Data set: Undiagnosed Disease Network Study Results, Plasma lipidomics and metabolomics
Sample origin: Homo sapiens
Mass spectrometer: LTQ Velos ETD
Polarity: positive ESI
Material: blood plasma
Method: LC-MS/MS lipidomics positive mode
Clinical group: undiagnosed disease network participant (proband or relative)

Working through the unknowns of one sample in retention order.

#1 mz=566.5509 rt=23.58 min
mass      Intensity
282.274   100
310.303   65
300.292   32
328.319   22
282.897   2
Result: Composition C36H72NO3+; not identified further. This scan alone may not settle the call. Much of the strong signal is not assigned to this ion.

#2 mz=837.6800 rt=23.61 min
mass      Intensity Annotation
654.616   100
778.609   45        C44H86NNaO6P+ (C3H9N lost)
146.982   22        C2H5NaO4P+
632.636   7
653.601   5
837.682   3         C47H95N2NaO6P+ (precursor)
Result: Likely the lipid SM 42:1;O2 (C47H95N2O6P, [M+Na]+).

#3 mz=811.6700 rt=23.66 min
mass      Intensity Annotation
752.595   100       C42H84NNaO6P+ (C3H9N lost)
628.601   62
811.668   25        C45H93N2NaO6P+ (precursor)
753.599   19
146.982   12        C2H5NaO4P+
629.605   10
184.074   4
606.620   3
Result: Likely the lipid SM 40:0;O2 (C45H93N2O6P, [M+Na]+).

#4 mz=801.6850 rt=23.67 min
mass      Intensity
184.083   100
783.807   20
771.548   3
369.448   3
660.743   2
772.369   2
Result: Best ion formula, uncertain: C46H94N2O6P+. This ion alone may not settle the call.

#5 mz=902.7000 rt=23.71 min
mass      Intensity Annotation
184.050   100
842.663   27
843.656   15        C51H90NO6P+•
592.508   7
884.674   7
885.796   4
841.710   4
883.636   3
719.699   3
603.594   3
Result: Likely the lipid PC O-46:7 (C54H96NO7P, [M+H]+). This scan alone may not settle the call.

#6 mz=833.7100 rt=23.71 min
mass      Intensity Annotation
184.074   100       C5H15NO4P+
185.078   7
652.603   4
776.596   4
125.000   3
Result: Ion C47H98N2O7P+, likely [M+H]+ of C47H97N2O7P; structure open.

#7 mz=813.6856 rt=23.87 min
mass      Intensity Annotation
184.044   100
783.500   27
795.714   23
784.474   21
753.691   10
618.688   4         C43H88N+ (C4H6NO6P lost)
754.678   4
619.825   2
504.042   2
Result: Likely the lipid SM 42:2;O2 (C47H93N2O6P, [M+H]+). This scan alone may not settle the call.

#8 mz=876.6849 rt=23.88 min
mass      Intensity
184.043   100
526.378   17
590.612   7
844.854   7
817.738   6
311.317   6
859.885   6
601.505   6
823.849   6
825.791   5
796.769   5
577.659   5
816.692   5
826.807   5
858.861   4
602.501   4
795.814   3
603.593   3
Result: Best ion formula, uncertain: C52H95NO7P+. This scan alone may not settle the call.

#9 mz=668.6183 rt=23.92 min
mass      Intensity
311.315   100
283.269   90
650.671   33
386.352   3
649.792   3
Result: Best ion formula, uncertain: C41H82NO5+. This scan alone may not settle the call. Much of the strong signal is not assigned to this ion.

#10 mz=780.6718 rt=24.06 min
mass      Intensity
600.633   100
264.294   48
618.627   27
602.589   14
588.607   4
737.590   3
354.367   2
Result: Composition C47H90NO7+; not identified further. This scan alone may not settle the call.

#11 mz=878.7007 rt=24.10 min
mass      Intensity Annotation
184.017   100       C7H7NO3P+
818.717   59
819.709   47
817.788   7
592.552   5
820.709   5
695.752   4
694.778   2
Result: A weak lead: PC O-44:5, C52H96NO7P, [M+H]+. This scan alone may not settle the call.

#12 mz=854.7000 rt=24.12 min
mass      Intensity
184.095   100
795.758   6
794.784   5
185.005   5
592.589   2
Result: Best ion formula, uncertain: C50H97NO7P+. This scan alone may not settle the call.

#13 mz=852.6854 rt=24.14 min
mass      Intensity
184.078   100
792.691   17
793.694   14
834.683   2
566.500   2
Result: Best ion formula, uncertain: C50H95NO7P+. This scan alone may not settle the call.

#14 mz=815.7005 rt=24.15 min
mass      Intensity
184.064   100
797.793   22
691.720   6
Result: Best ion formula, uncertain: C47H96N2O6P+.

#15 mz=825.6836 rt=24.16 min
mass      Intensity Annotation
642.617   100
766.610   67        C43H86NNaO6P+ (C3H9N lost)
146.982   24        C2H5NaO4P+
620.636   7         C41H82NO2+
825.686   6         C46H95N2NaO6P+ (precursor)
643.621   4
767.612   3
Result: A weak lead: SM 41:0;O2, C46H95N2O6P, [M+Na]+.

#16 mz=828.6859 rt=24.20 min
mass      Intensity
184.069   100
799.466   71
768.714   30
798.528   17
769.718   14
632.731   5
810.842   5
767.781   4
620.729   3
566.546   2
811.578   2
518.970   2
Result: Best ion formula, uncertain: C48H95NO7P+.

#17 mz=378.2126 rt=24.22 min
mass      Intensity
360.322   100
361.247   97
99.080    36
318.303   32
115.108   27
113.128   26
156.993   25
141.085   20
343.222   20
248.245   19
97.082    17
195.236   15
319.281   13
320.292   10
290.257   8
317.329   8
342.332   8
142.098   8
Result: Best ion formula, uncertain: C17H32NO8+. This scan alone may not settle the call.

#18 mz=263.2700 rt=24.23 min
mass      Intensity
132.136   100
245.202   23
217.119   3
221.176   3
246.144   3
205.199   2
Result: Best ion formula, uncertain: C14H35N2O2+. This scan alone may not settle the call. Much of the strong signal is not assigned to this ion.

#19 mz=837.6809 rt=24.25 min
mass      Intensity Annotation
654.618   100
778.610   43        C44H86NNaO6P+ (C3H9N lost)
146.982   11        C2H5NaO4P+
655.623   7
837.684   4         C47H95N2NaO6P+ (precursor)
779.616   3
614.625   3
632.636   2
Result: Likely the lipid SM 42:1;O2 (C47H95N2O6P, [M+Na]+).

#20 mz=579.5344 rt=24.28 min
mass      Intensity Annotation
579.535   100       C37H71O4+ (precursor)
95.085    48        C7H11+
109.101   34        C8H13+
123.117   21        C9H15+
97.101    19        C7H13+
239.238   13        C16H31O+
137.133   9         C10H17+
111.117   9         C8H15+
267.268   8         C18H35O+
151.149   4         C11H19+
125.132   3         C9H17+
249.258   3         C18H33+
221.226   3         C16H29+
165.164   3         C12H21+
179.179   1
99.117    1
Result: Best ion formula, uncertain: C37H71O4+.

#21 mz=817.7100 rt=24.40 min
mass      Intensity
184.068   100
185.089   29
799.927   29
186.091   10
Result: Best ion formula, uncertain: C47H98N2O6P+. This scan alone may not settle the call.

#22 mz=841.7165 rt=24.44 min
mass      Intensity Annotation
184.038   100       C4H11NO5P+
781.655   45        C46H90N2O5P+ (C3H8O lost)
823.757   33
782.683   24        C47H93NO5P+ (C2H5NO lost)
780.705   8
Result: A weak lead: SM 44:1;O3, C49H99N2O7P, [M+H-H2O]+.

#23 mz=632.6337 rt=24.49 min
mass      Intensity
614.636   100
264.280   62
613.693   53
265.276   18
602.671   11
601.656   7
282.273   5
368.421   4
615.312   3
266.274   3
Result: Composition C42H82NO2+; not identified further. This scan alone may not settle the call. Much of the strong signal is not assigned to this ion.

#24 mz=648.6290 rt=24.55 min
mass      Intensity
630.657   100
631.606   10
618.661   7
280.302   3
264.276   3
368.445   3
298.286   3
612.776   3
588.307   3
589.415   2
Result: Composition C42H82NO3+; not identified further. This scan alone may not settle the call.

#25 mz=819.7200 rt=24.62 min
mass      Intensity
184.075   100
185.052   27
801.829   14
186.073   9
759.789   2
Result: Best ion formula, uncertain: C47H98N2O6P+. The selected precursor is its M+2 isotope peak.
